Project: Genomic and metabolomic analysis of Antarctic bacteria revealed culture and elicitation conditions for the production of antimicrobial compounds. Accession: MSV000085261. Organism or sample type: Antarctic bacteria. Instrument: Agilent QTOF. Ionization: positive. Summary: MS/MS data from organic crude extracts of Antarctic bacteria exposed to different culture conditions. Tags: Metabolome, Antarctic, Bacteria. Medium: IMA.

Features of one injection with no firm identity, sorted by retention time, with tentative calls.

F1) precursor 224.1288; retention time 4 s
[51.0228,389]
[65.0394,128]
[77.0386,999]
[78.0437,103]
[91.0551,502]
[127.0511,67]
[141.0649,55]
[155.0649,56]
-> Tentative composition C12H18NO3+. This scan alone may not settle the call. (p = 0.84).
Peak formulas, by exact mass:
51.0228 C4H3+
65.0394 C5H5+
77.0386 C6H5+
91.0551 C7H7+

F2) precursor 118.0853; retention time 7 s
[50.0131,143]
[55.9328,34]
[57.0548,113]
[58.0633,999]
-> The ion is C5H12NO2+. This scan alone may not settle the call. Much of the strong signal is not assigned to this ion.

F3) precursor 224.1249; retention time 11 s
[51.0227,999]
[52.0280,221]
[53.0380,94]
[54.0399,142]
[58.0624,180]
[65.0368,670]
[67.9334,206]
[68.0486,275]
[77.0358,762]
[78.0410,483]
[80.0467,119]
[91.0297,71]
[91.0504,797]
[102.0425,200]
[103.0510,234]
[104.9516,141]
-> The ion is C12H18NO3+. This scan alone may not settle the call. Much of the strong signal is not assigned to this ion.

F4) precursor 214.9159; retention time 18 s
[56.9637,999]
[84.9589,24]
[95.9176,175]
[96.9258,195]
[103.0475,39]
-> Reads as inorganic or metal-containing ion. (p = 0.80)

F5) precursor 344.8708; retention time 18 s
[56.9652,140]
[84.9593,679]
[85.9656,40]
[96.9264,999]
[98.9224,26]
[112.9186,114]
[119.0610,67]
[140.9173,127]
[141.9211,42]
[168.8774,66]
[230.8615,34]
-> Reads as inorganic or metal-containing ion. (p = 0.80)

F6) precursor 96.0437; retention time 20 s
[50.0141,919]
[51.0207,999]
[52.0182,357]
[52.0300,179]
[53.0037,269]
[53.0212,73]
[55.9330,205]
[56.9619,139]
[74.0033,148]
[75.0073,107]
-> The ion is C5H6NO+. This scan alone may not settle the call.

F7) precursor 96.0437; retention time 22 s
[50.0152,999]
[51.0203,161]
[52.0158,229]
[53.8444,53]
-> The ion is C5H6NO+. (p = 0.98)

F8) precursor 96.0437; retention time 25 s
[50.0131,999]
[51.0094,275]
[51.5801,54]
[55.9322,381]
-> The ion is C5H6NO+. This scan alone may not settle the call. Much of the strong signal is not assigned to this ion.

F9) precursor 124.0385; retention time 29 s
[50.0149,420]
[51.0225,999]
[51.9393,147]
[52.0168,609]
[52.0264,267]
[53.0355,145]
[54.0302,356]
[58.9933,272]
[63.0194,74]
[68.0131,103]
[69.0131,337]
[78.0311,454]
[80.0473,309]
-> The ion is C6H6NO2+. This scan alone may not settle the call.

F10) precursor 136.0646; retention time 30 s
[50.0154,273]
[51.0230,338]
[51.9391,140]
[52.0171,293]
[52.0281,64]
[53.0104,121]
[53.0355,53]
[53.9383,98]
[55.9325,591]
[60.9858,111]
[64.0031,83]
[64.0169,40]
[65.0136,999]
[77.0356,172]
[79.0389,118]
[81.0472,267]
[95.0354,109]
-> No confident formula. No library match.

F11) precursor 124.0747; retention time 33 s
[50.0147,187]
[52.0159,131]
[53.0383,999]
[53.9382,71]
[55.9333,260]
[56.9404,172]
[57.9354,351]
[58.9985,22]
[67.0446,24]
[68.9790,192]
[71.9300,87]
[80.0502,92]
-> The ion is C7H10NO+. This scan alone may not settle the call. (p = 0.96).
Peak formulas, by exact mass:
53.0383 C4H5+
80.0502 C5H6N+

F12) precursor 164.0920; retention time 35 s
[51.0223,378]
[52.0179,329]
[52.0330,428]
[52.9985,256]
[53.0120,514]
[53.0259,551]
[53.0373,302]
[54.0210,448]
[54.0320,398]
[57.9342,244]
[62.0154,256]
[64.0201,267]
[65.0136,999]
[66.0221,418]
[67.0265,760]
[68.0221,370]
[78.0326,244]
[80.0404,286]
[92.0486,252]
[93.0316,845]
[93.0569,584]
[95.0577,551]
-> C7H10N5+; most likely C7H9N5 as [M+H]+. No structure assigned. (p = 0.86).
Peak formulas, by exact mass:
51.0223 C4H3+
52.0179 C3H2N+
53.0120 C2HN2+
53.0373 C4H5+
65.0136 C3HN2+
78.0326 C5H4N+
Ranked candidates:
6-dimethylaminopurine, CN(C)c1ncnc2nc[nH]c12 as [M+H]+ (35%)
3,9-dimethyladenine, Cn1cnc2c(N)nc[n+](C)c21 as [M]+ (6%)
other (59%)

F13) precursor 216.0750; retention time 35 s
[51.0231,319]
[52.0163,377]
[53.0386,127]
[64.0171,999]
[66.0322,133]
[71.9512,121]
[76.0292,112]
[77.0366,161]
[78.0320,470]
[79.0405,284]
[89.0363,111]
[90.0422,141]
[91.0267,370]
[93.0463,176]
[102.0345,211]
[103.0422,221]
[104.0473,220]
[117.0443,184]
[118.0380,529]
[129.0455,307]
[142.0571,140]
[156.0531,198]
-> C11H10N3O2+; most likely C11H9N3O2 as [M+H]+. No structure assigned. This scan alone may not settle the call. (p = 0.80).
Peak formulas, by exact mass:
51.0231 C4H3+
53.0386 C4H5+
64.0171 C4H2N+
66.0322 C4H4N+
78.0320 C5H4N+
102.0345 C7H4N+
117.0443 C7H5N2+
118.0380 C6H4N3+
129.0455 C8H5N2+

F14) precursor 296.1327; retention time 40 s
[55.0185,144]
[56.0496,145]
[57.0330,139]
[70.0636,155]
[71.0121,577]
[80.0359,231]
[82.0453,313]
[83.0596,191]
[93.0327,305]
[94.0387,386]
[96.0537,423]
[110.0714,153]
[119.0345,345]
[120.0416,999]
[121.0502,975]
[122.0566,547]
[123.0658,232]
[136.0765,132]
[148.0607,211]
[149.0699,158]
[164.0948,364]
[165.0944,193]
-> Likely N6,N6-Dimethyladenosine, CN(C)c1ncnc2c1ncn2C1OC(CO)C(O)C1O (C12H17N5O4, [M+H]+). (p = 0.79).
Peak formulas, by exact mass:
55.0185 C3H3O+
56.0496 C3H6N+
57.0330 C3H5O+
70.0636 C4H8N+
71.0121 C3H3O2+
83.0596 C4H7N2+
93.0327 C6H5O+
94.0387 C4H4N3+
96.0537 C4H6N3+
110.0714 C5H8N3+
136.0765 C8H10NO+
149.0699 C8H9N2O+
Ranked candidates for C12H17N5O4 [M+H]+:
N6,N6-Dimethyladenosine, CN(C)c1ncnc2c1ncn2C1OC(CO)C(O)C1O (79%)
other (21%)

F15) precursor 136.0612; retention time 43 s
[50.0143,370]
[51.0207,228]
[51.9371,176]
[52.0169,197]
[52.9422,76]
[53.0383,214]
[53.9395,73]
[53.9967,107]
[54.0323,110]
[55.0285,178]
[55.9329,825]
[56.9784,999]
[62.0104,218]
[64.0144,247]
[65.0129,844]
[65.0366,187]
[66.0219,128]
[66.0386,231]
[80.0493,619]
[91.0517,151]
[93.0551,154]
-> Tentative composition C5H6N5+. Much of the strong signal is not assigned to this ion.
